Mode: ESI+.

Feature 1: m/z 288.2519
strong (>30%): 270.244 [C16H32NO2+] 271.154
medium (5-30%): 288.252 [C16H34NO3+ (precursor)] 225.145 270.141
weak (<5%): 270.091 169.083 197.079 202.104
ID: Ion formula probably C16H34NO3+. Retention 999 s.

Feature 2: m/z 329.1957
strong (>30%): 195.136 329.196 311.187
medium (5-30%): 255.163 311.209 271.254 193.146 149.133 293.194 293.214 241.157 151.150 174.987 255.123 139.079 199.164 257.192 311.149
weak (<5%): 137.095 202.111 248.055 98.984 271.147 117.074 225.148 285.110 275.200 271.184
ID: Formula candidates: C18H25N4O2+ 0.09. Losses from the precursor: H2O to 311.187. Fragments with one fitting formula: 149.133 C11H17+. Retention 999 s.

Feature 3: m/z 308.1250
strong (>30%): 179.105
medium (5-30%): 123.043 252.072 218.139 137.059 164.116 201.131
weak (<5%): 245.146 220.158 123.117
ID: Formula candidates: C10H24NNaO6P+ 0.17. Retention 1002 s.

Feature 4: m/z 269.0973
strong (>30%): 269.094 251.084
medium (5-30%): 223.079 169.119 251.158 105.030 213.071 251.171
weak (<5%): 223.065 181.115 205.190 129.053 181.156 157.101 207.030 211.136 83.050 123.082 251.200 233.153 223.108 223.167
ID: Formula candidates: C20H13O+ 0.40. Retention 1003 s.

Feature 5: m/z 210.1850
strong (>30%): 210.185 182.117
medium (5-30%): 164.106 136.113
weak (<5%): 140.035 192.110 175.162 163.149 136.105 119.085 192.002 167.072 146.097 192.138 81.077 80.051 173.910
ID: Ion formula probably C13H24NO+. This ion alone may not settle the call. Retention 1006 s.

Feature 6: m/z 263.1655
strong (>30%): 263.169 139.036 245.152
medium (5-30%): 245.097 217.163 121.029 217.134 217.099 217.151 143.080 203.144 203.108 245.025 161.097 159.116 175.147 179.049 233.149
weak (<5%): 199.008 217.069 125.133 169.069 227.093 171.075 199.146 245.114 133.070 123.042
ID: Losses from the precursor: C2H4O2 to 203.144. Fragments with one fitting formula: 125.133 C9H17+. Retention 1007 s.

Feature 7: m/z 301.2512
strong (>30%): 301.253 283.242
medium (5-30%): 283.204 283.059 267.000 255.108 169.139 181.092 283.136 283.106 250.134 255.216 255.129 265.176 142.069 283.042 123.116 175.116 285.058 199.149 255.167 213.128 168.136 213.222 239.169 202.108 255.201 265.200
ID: Losses from the precursor: H2O to 283.242. Retention 1008 s.

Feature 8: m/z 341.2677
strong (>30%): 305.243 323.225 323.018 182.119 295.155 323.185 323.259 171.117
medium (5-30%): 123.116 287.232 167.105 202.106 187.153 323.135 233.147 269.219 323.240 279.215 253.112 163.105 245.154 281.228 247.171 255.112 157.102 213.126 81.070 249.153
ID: Losses from the precursor: H2O to 323.259. Fragments with one fitting formula: 81.070 C6H9+. Retention 1008 s.

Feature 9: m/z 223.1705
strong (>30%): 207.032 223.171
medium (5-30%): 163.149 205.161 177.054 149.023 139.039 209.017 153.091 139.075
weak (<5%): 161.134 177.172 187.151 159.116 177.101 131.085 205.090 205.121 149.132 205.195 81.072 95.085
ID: Ion formula probably C14H23O2+. A better scan would help confirm this. Retention 1010 s.

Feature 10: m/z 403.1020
strong (>30%): 341.068 [C18H13O7+] 385.093 [C20H17O8+] 193.049 [C10H9O4+]
medium (5-30%): 237.074 [C12H13O5+] 185.080 [C9H13O4+] 367.230 403.098 225.107
weak (<5%): 385.241 367.290 341.019 313.083 149.022 [C8H5O3+] 362.097 385.204 202.112 210.137
ID: [M+H]+ of C20H18O9; best candidate, uncertain: O=C(O)c1ccc(C(=O)OCCOC(=O)c2ccc(C(=O)OCCO)cc2)cc1. Likely class: Benzene and substituted derivatives. Retention 1014 s.
Ranked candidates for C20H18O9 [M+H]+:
O=C(O)c1ccc(C(=O)OCCOC(=O)c2ccc(C(=O)OCCO)cc2)cc1 (0.51)
O=C(O)c1ccc(C(=O)OCCOCCOC(=O)c2ccc(C(=O)O)cc2)cc1 (0.03)
other (0.46)

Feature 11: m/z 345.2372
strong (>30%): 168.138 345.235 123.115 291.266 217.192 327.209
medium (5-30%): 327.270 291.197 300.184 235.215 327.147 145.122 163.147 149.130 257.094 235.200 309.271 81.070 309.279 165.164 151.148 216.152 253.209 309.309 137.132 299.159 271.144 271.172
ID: Fragments with one fitting formula: 165.164 C12H21+, 151.148 C11H19+, 81.070 C6H9+. Retention 1015 s.

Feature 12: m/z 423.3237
strong (>30%): 405.313 [C24H41N2O3+]
medium (5-30%): 275.199 131.114 364.279 387.300 [C24H39N2O2+]
weak (<5%): 197.136 131.124 191.147
ID: C24H43N2O4+; most likely C24H42N2O4 as [M+H]+. No structure assigned. A better scan would help confirm this. Retention 1015 s.

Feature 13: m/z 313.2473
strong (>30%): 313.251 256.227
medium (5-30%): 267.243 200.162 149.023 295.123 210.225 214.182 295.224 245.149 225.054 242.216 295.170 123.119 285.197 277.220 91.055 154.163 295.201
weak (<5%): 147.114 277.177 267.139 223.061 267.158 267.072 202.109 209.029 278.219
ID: Formula candidates: C17H33N2O3+ 0.50. Losses from the precursor: CH2O2 to 267.243. Fragments with one fitting formula: 91.055 C7H7+. Retention 1018 s.

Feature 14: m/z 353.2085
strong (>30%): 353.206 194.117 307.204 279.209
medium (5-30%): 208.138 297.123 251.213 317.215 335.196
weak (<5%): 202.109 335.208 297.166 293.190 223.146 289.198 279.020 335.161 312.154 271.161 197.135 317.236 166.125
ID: Formula candidates: C16H34O6P+ 0.76. The first would be C16H33O6P as [M+H]+. If C16H34O6P+: main product ions: 335.196 C16H32O5P+, 307.204 C15H32O4P+, 293.190 C14H30O4P+, 279.209 C14H32O3P+, 223.146 C10H24O3P+. Losses from the precursor: H2O to 335.196, CH2O2 to 307.204, C2H2O3 to 279.209. Retention 1018 s.

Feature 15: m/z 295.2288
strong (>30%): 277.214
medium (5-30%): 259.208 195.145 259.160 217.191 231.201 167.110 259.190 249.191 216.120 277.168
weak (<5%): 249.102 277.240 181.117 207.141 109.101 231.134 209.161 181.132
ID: C18H31O3+; most likely C18H30O3 as [M+H]+. No structure assigned. Retention 1020 s.

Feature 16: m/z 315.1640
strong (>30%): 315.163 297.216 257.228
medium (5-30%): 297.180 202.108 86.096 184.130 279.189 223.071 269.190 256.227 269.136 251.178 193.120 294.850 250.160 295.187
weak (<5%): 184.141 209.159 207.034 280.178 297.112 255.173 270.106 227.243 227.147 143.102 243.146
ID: Ion formula probably C19H24ClN2+. Retention 1021 s.

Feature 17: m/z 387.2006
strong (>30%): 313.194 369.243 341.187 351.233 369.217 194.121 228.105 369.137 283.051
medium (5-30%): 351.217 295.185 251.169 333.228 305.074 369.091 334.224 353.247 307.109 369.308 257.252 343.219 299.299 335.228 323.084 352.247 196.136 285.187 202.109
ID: Ion formula probably C19H31O8+. This spectrum alone may not be enough to confirm it. Some main peaks are unassigned, so the spectrum may be mixed. Retention 1023 s.

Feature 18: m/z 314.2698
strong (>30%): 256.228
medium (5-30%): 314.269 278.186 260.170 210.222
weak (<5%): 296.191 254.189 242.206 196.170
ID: Formula candidates: C18H36NO3+ 0.59. The first would be C18H35NO3 as [M+H]+. If C18H36NO3+: fragments: 256.228 C15H30NO2+, 210.222 C14H28N+. Retention 1024 s.

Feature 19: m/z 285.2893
strong (>30%): 285.291 [C17H37N2O+ (precursor)] 240.234 [C15H30NO+]
medium (5-30%): 276.281
weak (<5%): 276.303
ID: [M+H]+ of C17H36N2O; a weak lead is N-[3-(Dimethylamino)propyl]dodecanamide, CCCCCCCCCCCC(=O)NCCCN(C)C or something close to it. Retention 1025 s.
Ranked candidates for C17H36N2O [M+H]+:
N-[3-(Dimethylamino)propyl]dodecanamide, CCCCCCCCCCCC(=O)NCCCN(C)C (0.51)
N-[2-(dimethylamino)ethyl]tridecanamide, CCCCCCCCCCCCC(=O)NCCN(C)C (0.09)
other (0.40)

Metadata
Sample origin: Aspergillus sydowii
Instrument: TripleTOF 5600
Strain: EXF-12860
Treatment: 1 M NaCl (optimal)
Method: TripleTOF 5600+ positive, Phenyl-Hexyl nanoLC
Material: culture supernatant
Time: 4 days
Title: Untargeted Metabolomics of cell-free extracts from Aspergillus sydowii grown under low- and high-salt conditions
